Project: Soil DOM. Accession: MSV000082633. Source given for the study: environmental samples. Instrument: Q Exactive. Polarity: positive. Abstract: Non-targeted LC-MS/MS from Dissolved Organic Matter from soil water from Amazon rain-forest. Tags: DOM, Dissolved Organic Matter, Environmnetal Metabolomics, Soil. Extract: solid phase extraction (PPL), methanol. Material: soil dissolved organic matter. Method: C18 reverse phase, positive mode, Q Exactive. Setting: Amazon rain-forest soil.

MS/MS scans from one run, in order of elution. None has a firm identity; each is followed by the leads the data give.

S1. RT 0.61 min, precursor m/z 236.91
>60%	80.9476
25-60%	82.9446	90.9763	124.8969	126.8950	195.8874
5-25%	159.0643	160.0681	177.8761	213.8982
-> Likely inorganic or metal-containing ion. (p = 0.80)

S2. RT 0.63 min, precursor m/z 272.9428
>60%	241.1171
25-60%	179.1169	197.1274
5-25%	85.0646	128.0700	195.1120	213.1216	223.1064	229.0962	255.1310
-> Likely inorganic or metal-containing ion. A better scan would help confirm this. (p = 0.78)

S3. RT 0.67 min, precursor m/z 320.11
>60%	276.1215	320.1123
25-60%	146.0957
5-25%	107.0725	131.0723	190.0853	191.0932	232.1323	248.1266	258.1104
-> Fragments with one fitting formula: 146.0957 C10H12N+. No confident formula. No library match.

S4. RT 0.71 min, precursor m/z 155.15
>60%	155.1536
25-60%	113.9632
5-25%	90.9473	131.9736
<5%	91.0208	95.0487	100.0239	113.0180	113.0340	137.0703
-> No confident formula. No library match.

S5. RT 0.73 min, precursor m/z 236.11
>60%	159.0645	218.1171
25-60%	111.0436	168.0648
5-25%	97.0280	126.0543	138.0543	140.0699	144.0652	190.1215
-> No confident formula. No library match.

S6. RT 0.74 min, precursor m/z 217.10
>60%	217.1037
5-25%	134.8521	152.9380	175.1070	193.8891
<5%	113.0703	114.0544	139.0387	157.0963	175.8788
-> Fragments with one fitting formula: 157.0963 C7H13N2O2+, 114.0544 C5H8NO2+, 113.0703 C5H9N2O+. No confident formula. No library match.

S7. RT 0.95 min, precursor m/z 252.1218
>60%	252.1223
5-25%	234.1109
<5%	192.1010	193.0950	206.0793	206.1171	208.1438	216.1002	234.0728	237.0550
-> No confident formula. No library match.

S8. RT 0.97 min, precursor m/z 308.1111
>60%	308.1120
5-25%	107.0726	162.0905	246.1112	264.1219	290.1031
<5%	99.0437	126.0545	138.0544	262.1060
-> Fragments with one fitting formula: 138.0544 C7H8NO2+, 126.0545 C6H8NO2+, 99.0437 C5H7O2+. No confident formula. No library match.

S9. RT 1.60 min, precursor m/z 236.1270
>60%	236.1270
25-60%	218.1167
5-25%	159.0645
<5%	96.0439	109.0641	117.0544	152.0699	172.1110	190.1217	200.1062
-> Fragments with one fitting formula: 152.0699 C8H10NO2+, 96.0439 C5H6NO+. No confident formula. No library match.

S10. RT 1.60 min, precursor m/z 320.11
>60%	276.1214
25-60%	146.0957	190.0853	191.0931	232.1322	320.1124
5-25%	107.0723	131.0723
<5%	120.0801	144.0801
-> Fragments with one fitting formula: 146.0957 C10H12N+. No confident formula. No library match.

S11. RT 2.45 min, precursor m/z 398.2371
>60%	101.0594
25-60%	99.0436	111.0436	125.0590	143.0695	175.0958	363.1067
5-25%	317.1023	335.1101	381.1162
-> Fragments with one fitting formula: 143.0695 C7H11O3+, 125.0590 C7H9O2+, 111.0436 C6H7O2+, 101.0594 C5H9O2+, 99.0436 C5H7O2+. No confident formula. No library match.

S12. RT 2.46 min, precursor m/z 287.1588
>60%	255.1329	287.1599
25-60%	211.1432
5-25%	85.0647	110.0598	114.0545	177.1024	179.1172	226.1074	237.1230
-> Fragments with one fitting formula: 114.0545 C5H8NO2+, 110.0598 C6H8NO+, 85.0647 C5H9O+. No confident formula. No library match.

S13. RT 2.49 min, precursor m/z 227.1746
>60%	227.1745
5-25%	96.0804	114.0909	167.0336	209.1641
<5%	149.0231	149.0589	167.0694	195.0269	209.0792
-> Possibly a dimer of the ion at 114.0909. Fragments with one fitting formula: 114.0909 C6H12NO+, 96.0804 C6H10N+. No confident formula. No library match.

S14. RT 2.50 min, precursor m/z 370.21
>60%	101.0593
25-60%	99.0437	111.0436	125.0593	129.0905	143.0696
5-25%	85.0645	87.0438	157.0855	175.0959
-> Fragments with one fitting formula: 157.0855 C8H13O3+, 143.0696 C7H11O3+, 129.0905 C7H13O2+, 125.0593 C7H9O2+, 111.0436 C6H7O2+, 101.0593 C5H9O2+, 99.0437 C5H7O2+, 87.0438 C4H7O2+, 85.0645 C5H9O+. No confident formula. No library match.

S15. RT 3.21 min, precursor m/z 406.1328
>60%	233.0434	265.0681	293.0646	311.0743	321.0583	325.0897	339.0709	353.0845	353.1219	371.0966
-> No confident formula. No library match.

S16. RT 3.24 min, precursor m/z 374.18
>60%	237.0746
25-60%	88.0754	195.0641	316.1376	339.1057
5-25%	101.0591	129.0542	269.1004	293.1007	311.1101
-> Fragments with one fitting formula: 129.0542 C6H9O3+, 101.0591 C5H9O2+, 88.0754 C4H10NO+. No confident formula. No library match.

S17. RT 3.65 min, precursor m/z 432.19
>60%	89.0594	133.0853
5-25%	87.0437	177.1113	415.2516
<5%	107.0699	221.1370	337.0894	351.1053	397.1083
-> Fragments with one fitting formula: 133.0853 C6H13O3+, 89.0594 C4H9O2+, 87.0437 C4H7O2+. No confident formula. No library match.

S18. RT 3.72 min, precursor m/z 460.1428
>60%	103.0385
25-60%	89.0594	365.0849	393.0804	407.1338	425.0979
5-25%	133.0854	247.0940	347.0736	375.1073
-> Fragments with one fitting formula: 133.0854 C6H13O3+, 103.0385 C4H7O3+, 89.0594 C4H9O2+. No confident formula. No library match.

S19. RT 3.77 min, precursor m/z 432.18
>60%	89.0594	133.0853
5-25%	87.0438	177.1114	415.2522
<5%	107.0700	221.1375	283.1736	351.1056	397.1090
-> Fragments with one fitting formula: 133.0853 C6H13O3+, 89.0594 C4H9O2+, 87.0438 C4H7O2+. No confident formula. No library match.

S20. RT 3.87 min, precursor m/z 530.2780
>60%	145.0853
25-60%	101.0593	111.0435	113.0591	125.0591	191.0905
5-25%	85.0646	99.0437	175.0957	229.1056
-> Fragments with one fitting formula: 145.0853 C7H13O3+, 125.0591 C7H9O2+, 113.0591 C6H9O2+, 111.0435 C6H7O2+, 101.0593 C5H9O2+, 99.0437 C5H7O2+, 85.0646 C5H9O+. No confident formula. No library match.

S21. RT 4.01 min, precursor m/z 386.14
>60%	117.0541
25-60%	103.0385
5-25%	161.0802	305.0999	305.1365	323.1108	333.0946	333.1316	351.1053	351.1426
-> Fragments with one fitting formula: 161.0802 C7H13O4+, 117.0541 C5H9O3+, 103.0385 C4H7O3+. No confident formula. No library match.

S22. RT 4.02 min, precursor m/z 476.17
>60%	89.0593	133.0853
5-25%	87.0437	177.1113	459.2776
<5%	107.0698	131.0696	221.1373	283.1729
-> Fragments with one fitting formula: 133.0853 C6H13O3+, 89.0593 C4H9O2+, 87.0437 C4H7O2+. No confident formula. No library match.

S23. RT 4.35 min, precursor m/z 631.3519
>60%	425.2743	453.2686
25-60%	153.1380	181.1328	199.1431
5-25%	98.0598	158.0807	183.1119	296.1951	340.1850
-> Fragments with one fitting formula: 158.0807 C7H12NO3+, 153.1380 C9H17N2+, 98.0598 C5H8NO+. No confident formula. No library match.

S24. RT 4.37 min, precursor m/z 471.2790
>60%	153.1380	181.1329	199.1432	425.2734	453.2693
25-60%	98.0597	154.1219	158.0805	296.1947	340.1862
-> Fragments with one fitting formula: 158.0805 C7H12NO3+, 154.1219 C9H16NO+, 153.1380 C9H17N2+, 98.0597 C5H8NO+. No confident formula. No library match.

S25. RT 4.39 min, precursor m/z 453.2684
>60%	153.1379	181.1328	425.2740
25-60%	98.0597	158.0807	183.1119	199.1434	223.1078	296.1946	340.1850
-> Fragments with one fitting formula: 158.0807 C7H12NO3+, 153.1379 C9H17N2+, 98.0597 C5H8NO+. No confident formula. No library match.

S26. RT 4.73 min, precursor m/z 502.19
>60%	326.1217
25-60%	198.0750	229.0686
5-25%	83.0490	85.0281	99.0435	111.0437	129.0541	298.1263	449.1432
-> Fragments with one fitting formula: 129.0541 C6H9O3+, 111.0437 C6H7O2+, 99.0435 C5H7O2+, 85.0281 C4H5O2+, 83.0490 C5H7O+. No confident formula. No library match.

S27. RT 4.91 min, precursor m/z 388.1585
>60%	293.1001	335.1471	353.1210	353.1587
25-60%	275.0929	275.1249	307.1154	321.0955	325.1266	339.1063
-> No confident formula. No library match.

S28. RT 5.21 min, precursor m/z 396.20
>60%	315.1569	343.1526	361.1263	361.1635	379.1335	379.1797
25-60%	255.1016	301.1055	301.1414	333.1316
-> No confident formula. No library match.

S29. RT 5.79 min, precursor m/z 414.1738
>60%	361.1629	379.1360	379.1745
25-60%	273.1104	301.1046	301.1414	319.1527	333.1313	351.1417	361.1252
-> No confident formula. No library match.

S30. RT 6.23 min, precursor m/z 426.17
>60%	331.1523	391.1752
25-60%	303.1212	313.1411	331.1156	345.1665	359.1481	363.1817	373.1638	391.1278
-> No confident formula. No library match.

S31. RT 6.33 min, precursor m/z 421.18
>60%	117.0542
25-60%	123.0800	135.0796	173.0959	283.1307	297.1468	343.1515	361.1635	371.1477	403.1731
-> Fragments with one fitting formula: 135.0796 C9H11O+, 123.0800 C8H11O+, 117.0542 C5H9O3+. No confident formula. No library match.

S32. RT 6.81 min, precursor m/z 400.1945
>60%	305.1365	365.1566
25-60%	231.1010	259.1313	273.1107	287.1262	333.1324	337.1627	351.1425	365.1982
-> No confident formula. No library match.

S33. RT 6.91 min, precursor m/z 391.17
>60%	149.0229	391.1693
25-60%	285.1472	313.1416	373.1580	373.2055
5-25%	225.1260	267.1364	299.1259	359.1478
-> No confident formula. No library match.

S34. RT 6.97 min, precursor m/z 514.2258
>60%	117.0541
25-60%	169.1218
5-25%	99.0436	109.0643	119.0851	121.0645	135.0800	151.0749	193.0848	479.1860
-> Fragments with one fitting formula: 169.1218 C10H17O2+, 151.0749 C9H11O2+, 135.0800 C9H11O+, 121.0645 C8H9O+, 119.0851 C9H11+, 117.0541 C5H9O3+, 109.0643 C7H9O+, 99.0436 C5H7O2+. No confident formula. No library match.
